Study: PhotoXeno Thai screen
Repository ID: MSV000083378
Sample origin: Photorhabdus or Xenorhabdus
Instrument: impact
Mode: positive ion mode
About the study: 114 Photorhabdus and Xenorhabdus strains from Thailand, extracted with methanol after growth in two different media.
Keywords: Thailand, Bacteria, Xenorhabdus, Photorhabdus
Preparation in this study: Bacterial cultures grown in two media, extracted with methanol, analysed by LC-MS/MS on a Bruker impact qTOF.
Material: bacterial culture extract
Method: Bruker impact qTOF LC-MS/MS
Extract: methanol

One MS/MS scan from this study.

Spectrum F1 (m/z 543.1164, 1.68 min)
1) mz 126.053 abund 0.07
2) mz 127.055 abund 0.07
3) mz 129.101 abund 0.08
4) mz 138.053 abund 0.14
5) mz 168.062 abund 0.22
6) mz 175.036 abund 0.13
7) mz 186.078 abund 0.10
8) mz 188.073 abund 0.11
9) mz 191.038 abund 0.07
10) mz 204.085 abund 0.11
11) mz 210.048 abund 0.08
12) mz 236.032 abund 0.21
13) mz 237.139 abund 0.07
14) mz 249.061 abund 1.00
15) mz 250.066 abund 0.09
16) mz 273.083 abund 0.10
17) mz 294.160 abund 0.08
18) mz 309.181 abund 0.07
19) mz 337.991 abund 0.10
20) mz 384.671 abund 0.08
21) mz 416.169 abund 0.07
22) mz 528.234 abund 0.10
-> Best ion formula, uncertain: C27H22F3N2O5S+. (p = 0.56).
Peak formulas, by exact mass: 129.101 C6H13N2O+
Structure candidates for C27H21F3N2O5S [M+H]+, most likely first: elismetrep, O=C(O)c1ccc(S(=O)(=O)N(Cc2ccc(OC(F)(F)F)cc2)c2ncc3ccccc3c2C2CC2)cc1, p=0.47; something else, p=0.53
